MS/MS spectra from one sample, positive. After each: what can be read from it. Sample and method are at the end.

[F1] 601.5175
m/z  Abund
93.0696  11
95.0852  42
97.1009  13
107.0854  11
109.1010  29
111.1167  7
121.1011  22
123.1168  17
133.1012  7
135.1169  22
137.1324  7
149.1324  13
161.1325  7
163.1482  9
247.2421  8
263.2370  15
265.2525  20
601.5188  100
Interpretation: C39H69O4+; most likely C39H70O5 as [M+H-H2O]+. No structure assigned. Estimated probability 0.84. Observed at 15.2 min.

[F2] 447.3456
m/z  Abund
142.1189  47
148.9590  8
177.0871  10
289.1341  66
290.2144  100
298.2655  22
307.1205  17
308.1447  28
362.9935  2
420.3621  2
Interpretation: Tentative composition C28H47O4+. This scan alone may not settle the call. Some main peaks are unassigned, so the spectrum may be mixed. Observed at 15.3 min.

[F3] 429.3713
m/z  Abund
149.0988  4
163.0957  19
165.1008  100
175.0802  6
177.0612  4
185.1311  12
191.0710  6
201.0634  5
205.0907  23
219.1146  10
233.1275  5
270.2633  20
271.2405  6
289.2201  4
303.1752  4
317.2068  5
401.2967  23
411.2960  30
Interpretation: Composition C29H49O2+; not identified further. This scan alone may not settle the call. Some main peaks are unassigned, so the spectrum may be mixed. Observed at 15.8 min.

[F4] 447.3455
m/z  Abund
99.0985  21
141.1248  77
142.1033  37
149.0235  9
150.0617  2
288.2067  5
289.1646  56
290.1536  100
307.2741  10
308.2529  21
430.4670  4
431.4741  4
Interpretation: Tentative composition C28H47O4+. This scan alone may not settle the call. Some main peaks are unassigned, so the spectrum may be mixed. Observed at 15.8 min.

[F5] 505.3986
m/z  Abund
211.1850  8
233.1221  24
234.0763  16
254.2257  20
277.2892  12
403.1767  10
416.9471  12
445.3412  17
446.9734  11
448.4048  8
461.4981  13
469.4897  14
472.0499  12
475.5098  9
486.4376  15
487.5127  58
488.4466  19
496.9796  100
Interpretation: Likely siloxane background ion. This scan alone may not settle the call. Estimated probability 0.93. Observed at 15.9 min.

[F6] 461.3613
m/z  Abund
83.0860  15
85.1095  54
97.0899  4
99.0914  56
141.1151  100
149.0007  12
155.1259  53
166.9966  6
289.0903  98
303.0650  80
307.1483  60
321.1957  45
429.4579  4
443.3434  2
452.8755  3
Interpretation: Composition C29H49O4+; not identified further. This scan alone may not settle the call. Some main peaks are unassigned, so the spectrum may be mixed. Observed at 16.0 min.

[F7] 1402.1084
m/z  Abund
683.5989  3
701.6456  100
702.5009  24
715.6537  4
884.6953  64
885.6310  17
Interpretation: Tentative composition C78H155N4O12P2+. Another ion of the same compound would help confirm this. Some main peaks are unassigned, so the spectrum may be mixed. Observed at 16.1 min.

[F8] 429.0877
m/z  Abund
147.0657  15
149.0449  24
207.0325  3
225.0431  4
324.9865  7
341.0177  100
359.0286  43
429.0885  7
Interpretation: Likely siloxane background ion. Estimated probability 0.95. Observed at 16.2 min.

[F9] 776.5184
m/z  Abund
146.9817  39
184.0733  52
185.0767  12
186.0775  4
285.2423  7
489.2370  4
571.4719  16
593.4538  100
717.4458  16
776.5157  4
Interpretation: Tentatively the lipid PC 34:4 (C42H76NO8P, [M+Na]+). Estimated probability 0.53. Observed at 16.4 min.

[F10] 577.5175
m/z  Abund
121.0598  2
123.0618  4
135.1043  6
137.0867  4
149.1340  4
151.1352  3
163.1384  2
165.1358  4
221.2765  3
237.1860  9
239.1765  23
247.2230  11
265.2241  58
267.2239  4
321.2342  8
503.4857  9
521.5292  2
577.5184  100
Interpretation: Composition C37H69O4+; not identified further. This scan alone may not settle the call. Observed at 16.5 min.

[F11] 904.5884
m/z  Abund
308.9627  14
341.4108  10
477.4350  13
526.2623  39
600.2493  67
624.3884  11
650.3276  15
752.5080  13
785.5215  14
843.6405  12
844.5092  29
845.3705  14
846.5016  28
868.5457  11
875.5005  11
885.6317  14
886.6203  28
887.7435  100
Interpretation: Tentative composition C47H87NO13P+. Some main peaks are unassigned, so the spectrum may be mixed. Observed at 16.7 min.

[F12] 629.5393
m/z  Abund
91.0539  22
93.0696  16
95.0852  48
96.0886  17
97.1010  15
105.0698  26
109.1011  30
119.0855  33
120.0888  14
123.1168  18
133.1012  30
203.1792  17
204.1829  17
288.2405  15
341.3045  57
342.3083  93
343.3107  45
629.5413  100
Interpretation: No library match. No confident formula. Small ions: 133.1012 C10H13+, 119.0855 C9H11+, 109.1011 C8H13+, 105.0698 C8H9+, 95.0852 C7H11+. Observed at 16.9 min.

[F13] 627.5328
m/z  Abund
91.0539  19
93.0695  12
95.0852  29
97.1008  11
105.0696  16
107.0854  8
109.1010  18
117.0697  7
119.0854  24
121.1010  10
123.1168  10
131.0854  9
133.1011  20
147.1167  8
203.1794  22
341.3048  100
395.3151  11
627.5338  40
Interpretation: Tentative composition C41H71O4+. Observed at 17.0 min.

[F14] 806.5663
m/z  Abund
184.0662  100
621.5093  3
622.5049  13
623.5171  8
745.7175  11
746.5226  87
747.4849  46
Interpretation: Tentative composition C46H81NO8P+. This scan alone may not settle the call. Observed at 17.5 min.

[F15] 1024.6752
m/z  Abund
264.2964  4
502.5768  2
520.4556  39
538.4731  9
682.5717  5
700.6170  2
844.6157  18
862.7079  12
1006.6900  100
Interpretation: Tentative composition C52H98NO18+. Some main peaks are unassigned, so the spectrum may be mixed. Observed at 17.6 min.

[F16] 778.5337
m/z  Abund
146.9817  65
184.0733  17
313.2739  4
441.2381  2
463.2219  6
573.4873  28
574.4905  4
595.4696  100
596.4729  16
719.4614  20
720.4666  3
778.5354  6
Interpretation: Tentative composition C42H78NNaO8P+. Class: Glycerophospholipids. Estimated probability 0.51. Observed at 17.8 min.

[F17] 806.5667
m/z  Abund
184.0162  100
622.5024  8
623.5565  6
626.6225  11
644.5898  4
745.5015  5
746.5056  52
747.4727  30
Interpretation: Tentatively the lipid PC 38:6 (C46H80NO8P, [M+H]+). This scan alone may not settle the call. Estimated probability 0.68. Observed at 17.9 min.

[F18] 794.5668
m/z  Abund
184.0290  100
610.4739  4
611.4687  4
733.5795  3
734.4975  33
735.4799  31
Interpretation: Tentative composition C45H81NO8P+. This scan alone may not settle the call. Estimated probability 0.70. Observed at 17.9 min.

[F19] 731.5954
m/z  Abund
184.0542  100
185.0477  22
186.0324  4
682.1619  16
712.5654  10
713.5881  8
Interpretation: Tentative composition C41H82N2O6P+. The selected precursor is its M+2 isotope peak. Observed at 18.4 min.

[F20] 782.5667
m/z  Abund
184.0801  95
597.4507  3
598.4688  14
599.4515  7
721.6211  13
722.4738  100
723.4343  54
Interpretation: Tentative composition C44H81NO8P+. Some main peaks are unassigned, so the spectrum may be mixed. Observed at 18.9 min.

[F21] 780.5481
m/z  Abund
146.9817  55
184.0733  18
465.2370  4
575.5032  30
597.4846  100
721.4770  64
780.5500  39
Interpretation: C42H80NNaO8P+; most likely C42H80NO8P as [M+Na]+. No structure assigned. Class: Glycerophospholipids. Estimated probability 0.83. Observed at 18.9 min.

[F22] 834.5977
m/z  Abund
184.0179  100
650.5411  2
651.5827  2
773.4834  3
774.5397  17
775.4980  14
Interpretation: Tentative composition C48H85NO8P+. This scan alone may not settle the call. Some main peaks are unassigned, so the spectrum may be mixed. Observed at 19.2 min.

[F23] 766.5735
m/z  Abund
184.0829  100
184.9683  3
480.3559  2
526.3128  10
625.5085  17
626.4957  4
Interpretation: Tentative composition C44H81NO7P+. This scan alone may not settle the call. Observed at 19.4 min.

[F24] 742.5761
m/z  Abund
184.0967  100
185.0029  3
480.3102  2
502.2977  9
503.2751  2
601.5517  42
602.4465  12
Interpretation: Tentatively the lipid PC O-34:3 (C42H80NO7P, [M+H]+). This scan alone may not settle the call. Estimated probability 0.57. Observed at 19.7 min.

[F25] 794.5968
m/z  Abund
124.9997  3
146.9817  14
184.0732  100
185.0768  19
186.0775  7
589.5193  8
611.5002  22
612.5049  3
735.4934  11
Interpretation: Tentatively the lipid PC O-38:6 (C46H82NO7P, [M+H]+). The selected precursor is its M+2 isotope peak. Estimated probability 0.56. Observed at 19.7 min.

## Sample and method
Organism or sample type: Homo sapiens
Study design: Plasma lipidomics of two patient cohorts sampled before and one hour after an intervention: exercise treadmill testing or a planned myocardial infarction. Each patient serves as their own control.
Material: plasma
Method: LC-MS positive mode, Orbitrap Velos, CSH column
Extract: modified Folch chloroform/methanol
Study: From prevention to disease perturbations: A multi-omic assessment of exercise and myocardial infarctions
